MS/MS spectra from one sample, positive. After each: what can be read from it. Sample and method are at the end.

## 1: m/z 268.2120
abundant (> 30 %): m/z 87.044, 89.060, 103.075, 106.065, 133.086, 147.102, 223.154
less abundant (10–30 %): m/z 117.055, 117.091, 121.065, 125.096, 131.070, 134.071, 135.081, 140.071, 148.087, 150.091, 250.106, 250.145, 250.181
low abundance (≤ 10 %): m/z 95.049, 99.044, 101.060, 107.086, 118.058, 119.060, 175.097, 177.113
Best ion formula, uncertain: C12H30NO5+. Estimated probability 0.65. Elutes at 3.4 min.
Fragment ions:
87.044 = C4H7O2+ (loss of C8H23NO3)
89.060 = C4H9O2+ (loss of C8H21NO3)
95.049 = C6H7O+ (loss of C6H23NO4)
99.044 = C5H7O2+ (loss of C7H23NO3)
101.060 = C5H9O2+ (loss of C7H21NO3)
103.075 = C5H11O2+ (loss of C7H19NO3)
107.086 = C8H11+ (loss of C4H19NO5)
117.055 = C5H9O3+ (loss of C7H21NO2)
117.091 = C6H13O2+ (loss of C6H17NO3)
121.065 = C8H9O+ (loss of C4H21NO4)
125.096 = C8H13O+ (loss of C4H17NO4)
131.070 = C6H11O3+ (loss of C6H19NO2)
135.081 = C9H11O+ (loss of C3H19NO4)
147.102 = C7H15O3+ (loss of C5H15NO2)
223.154 = C10H23O5+ (loss of C2H7N)

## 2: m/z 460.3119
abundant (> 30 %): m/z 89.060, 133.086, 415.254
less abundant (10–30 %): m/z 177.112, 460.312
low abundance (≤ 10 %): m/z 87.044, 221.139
Tentatively PEG-10EO, CCOCCOCCOCCOCCOCCOCCOCCOCCOCCO (C20H42O10, [M+NH4]+). Class: Organooxygen compounds. Estimated probability 0.55. Elutes at 3.7 min.
Fragment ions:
87.044 = C4H7O2+
89.060 = C4H9O2+
177.112 = C8H17O4+
221.139 = C10H21O5+
415.254 = C18H39O10+ (loss of C2H7N)
460.312 = precursor
Ranked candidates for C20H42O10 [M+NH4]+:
0.55 PEG-10EO, CCOCCOCCOCCOCCOCCOCCOCCOCCOCCO
0.45 other

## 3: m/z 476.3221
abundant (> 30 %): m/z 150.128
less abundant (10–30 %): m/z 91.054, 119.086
Ranked ion formulas (unconfirmed): C24H46NO8+ (95% of fragment height). Under C24H46NO8+: assigned ions: 150.128 C10H16N+, 119.086 C9H11+, 91.054 C7H7+. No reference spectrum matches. Elutes at 3.3 min.

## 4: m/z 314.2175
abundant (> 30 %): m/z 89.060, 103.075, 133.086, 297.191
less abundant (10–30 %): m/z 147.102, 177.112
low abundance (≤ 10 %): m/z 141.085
[M+NH4]+ of C13H28O7, probably hexaethylene glycol monomethyl ether, COCCOCCOCCOCCOCCOCCO. Class: Organooxygen compounds. Estimated probability 0.80. Elutes at 3.6 min.
Fragment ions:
89.060 = C4H9O2+
103.075 = C5H11O2+
147.102 = C7H15O3+ (loss of C6H17NO4)
297.191 = C13H29O7+ (loss of NH3)
Ranked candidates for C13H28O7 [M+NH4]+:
0.80 hexaethylene glycol monomethyl ether, COCCOCCOCCOCCOCCOCCO
0.20 other

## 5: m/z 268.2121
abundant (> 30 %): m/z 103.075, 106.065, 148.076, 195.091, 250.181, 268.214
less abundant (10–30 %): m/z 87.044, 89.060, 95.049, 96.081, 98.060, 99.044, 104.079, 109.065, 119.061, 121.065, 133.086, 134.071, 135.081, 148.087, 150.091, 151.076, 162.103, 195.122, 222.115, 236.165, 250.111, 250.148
Best ion formula, uncertain: C12H30NO5+. A better scan would help confirm this. Estimated probability 0.82. Elutes at 3.7 min.
Fragment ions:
87.044 = C4H7O2+ (loss of C8H23NO3)
89.060 = C4H9O2+ (loss of C8H21NO3)
95.049 = C6H7O+ (loss of C6H23NO4)
99.044 = C5H7O2+ (loss of C7H23NO3)
103.075 = C5H11O2+ (loss of C7H19NO3)
109.065 = C7H9O+ (loss of C5H21NO4)
121.065 = C8H9O+ (loss of C4H21NO4)
135.081 = C9H11O+ (loss of C3H19NO4)
195.122 = C8H19O5+ (loss of C4H11N)
268.214 = precursor

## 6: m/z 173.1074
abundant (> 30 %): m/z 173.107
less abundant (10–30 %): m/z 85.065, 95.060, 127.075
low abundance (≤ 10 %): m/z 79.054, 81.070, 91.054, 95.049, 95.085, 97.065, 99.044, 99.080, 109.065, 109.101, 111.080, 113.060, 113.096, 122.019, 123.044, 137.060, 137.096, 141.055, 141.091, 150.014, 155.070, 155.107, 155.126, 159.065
Best ion formula, uncertain: C11H13N2+. This spectrum alone may not be enough to confirm it. Elutes at 3.6 min.

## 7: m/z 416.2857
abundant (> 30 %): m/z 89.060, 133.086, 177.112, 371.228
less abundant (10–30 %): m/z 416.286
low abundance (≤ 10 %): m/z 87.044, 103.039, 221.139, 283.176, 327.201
C18H42NO9+; most likely C18H38O9 as [M+NH4]+. No structure assigned. Class: Organooxygen compounds. Estimated probability 0.84. Elutes at 3.5 min.
Fragment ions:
87.044 = C4H7O2+
89.060 = C4H9O2+
103.039 = C4H7O3+
177.112 = C8H17O4+
221.139 = C10H21O5+ (loss of C8H21NO4)
283.176 = C12H27O7+ (loss of C6H15NO2)
327.201 = C14H31O8+ (loss of C4H11NO)
371.228 = C16H35O9+ (loss of C2H7N)
416.286 = precursor
Ranked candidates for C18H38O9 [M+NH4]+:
0.41 3,6,9,12,15,18,21,24-octaoxahexacosan-1-ol, CCOCCOCCOCCOCCOCCOCCOCCOCCO
0.59 other

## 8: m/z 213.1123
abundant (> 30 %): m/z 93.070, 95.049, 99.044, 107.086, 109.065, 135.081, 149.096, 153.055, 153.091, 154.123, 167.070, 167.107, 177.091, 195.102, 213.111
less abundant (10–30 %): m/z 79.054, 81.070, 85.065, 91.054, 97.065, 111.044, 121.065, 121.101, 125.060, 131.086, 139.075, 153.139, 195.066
C11H17O4+; most likely C11H16O4 as [M+H]+. No structure assigned. Estimated probability 0.79. Elutes at 3.7 min.
Fragment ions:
79.054 = C6H7+ (loss of C5H10O4)
81.070 = C6H9+ (loss of C5H8O4)
85.065 = C5H9O+ (loss of C6H8O3)
91.054 = C7H7+ (loss of C4H10O4)
93.070 = C7H9+ (loss of C4H8O4)
95.049 = C6H7O+ (loss of C5H10O3)
97.065 = C6H9O+ (loss of C5H8O3)
99.044 = C5H7O2+ (loss of C6H10O2)
107.086 = C8H11+ (loss of C3H6O4)
109.065 = C7H9O+ (loss of C4H8O3)
111.044 = C6H7O2+ (loss of C5H10O2)
121.065 = C8H9O+ (loss of C3H8O3)
125.060 = C7H9O2+ (loss of C4H8O2)
131.086 = C10H11+ (loss of CH6O4)
135.081 = C9H11O+ (loss of C2H6O3)
139.075 = C8H11O2+ (loss of C3H6O2)
149.096 = C10H13O+ (loss of CH2O2 + H2O)
153.055 = C8H9O3+ (loss of C3H8O)
153.091 = C9H13O2+ (loss of C2H4O2)
167.070 = C9H11O3+ (loss of C2H6O)
167.107 = C10H15O2+ (loss of CH2O2)
177.091 = C11H13O2+ (loss of 2 H2O)
195.102 = C11H15O3+ (loss of H2O)
213.111 = precursor
Ranked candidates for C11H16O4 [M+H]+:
0.27 1-(2-methyl-5-oxooxolan-2-yl)hexane-2,5-dione, CC(=O)CCC(=O)CC1(C)CCC(=O)O1
0.04 4-[(2-methyl-5-oxooxolan-2-yl)methyl]pent-4-enoic acid, C=C(CCC(=O)O)CC1(C)CCC(=O)O1
0.69 other

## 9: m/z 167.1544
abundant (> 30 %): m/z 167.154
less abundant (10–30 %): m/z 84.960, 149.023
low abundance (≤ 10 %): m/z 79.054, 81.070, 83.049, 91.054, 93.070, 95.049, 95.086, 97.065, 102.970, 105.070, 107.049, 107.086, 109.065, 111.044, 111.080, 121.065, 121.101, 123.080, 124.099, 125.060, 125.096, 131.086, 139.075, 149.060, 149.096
Best ion formula, uncertain: C10H19N2+. This ion alone may not settle the call. Elutes at 3.5 min.

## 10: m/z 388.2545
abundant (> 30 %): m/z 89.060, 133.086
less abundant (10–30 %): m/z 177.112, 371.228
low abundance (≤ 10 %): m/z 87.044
Tentatively Octaethylene glycol, OCCOCCOCCOCCOCCOCCOCCOCCO (C16H34O9, [M+NH4]+). Class: Organooxygen compounds. Estimated probability 0.60. Elutes at 3.5 min.
Fragment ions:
87.044 = C4H7O2+
89.060 = C4H9O2+
177.112 = C8H17O4+
371.228 = C16H35O9+ (loss of NH3)
Ranked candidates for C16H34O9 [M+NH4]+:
0.60 Octaethylene glycol, OCCOCCOCCOCCOCCOCCOCCOCCO
0.40 other

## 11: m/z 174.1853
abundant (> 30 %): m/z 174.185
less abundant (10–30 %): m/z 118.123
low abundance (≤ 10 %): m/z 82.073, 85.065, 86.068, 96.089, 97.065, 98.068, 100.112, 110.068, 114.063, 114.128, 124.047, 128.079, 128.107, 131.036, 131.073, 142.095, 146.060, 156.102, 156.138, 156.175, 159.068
C10H24NO+; most likely C10H23NO as [M+H]+. No structure assigned. Class: Organonitrogen compounds. A better scan would help confirm this. Estimated probability 0.90. Elutes at 3.3 min.
Fragment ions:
85.065 = C5H9O+ (loss of C5H15N)
100.112 = C6H14N+ (loss of C4H10O)
114.128 = C7H16N+ (loss of C3H8O)
118.123 = C6H16NO+ (loss of C4H8)
156.175 = C10H22N+ (loss of H2O)
174.185 = precursor
Ranked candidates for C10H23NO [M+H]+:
0.48 2-(dibutylamino)ethanol, CCCCN(CCO)CCCC
0.04 N-butyl-N-hexylhydroxylamine, CCCCCCN(O)CCCC
0.48 other

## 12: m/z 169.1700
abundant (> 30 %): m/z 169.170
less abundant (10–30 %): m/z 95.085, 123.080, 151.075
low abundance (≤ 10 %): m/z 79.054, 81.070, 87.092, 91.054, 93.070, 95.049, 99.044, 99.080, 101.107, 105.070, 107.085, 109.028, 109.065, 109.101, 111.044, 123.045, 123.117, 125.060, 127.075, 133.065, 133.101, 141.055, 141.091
Fragments with one fitting formula: 123.117 C9H15+, 109.101 C8H13+, 101.107 C5H13N2+, 95.085 C7H11+, 81.070 C6H9+. No confident formula. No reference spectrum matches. Elutes at 3.7 min.

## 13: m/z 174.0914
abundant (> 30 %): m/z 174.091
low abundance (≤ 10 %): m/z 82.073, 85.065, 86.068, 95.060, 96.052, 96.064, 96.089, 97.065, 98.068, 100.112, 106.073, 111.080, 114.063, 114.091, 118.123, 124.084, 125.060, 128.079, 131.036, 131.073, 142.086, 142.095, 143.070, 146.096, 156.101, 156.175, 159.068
Best ion formula, uncertain: C11H12NO+. Elutes at 3.4 min.

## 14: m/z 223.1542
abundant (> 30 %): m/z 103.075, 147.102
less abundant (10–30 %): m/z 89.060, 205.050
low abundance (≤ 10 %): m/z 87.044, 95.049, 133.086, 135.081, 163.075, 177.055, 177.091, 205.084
[M+H]+ of C10H22O5; a weak lead is Tetraglyme, COCCOCCOCCOCCOC or something close to it. Estimated probability 0.54. Elutes at 3.3 min.
Fragment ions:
87.044 = C4H7O2+ (loss of C6H16O3)
89.060 = C4H9O2+ (loss of C6H14O3)
95.049 = C6H7O+ (loss of C4H16O4)
103.075 = C5H11O2+ (loss of C5H12O3)
135.081 = C9H11O+ (loss of CH12O4)
147.102 = C7H15O3+ (loss of C3H8O2)
Ranked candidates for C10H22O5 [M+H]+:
0.29 Tetraglyme, COCCOCCOCCOCCOC
0.71 other

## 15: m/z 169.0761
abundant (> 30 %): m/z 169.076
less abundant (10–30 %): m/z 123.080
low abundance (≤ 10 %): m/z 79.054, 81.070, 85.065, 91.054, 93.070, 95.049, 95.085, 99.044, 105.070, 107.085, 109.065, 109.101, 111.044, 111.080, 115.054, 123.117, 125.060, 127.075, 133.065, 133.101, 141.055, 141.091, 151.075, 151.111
Fragments with one fitting formula: 115.054 C9H7+, 109.101 C8H13+, 107.085 C8H11+, 105.070 C8H9+, 95.085 C7H11+, 93.070 C7H9+, 81.070 C6H9+, 79.054 C6H7+. No confident formula. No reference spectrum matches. Elutes at 3.8 min.

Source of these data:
Source given for the study: environmental samples
MS platform: Q Exactive
Study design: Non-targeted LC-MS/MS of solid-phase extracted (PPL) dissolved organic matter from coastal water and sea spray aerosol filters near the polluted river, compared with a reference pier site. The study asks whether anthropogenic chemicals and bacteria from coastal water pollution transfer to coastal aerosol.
Material: aerosol filter extract
Project: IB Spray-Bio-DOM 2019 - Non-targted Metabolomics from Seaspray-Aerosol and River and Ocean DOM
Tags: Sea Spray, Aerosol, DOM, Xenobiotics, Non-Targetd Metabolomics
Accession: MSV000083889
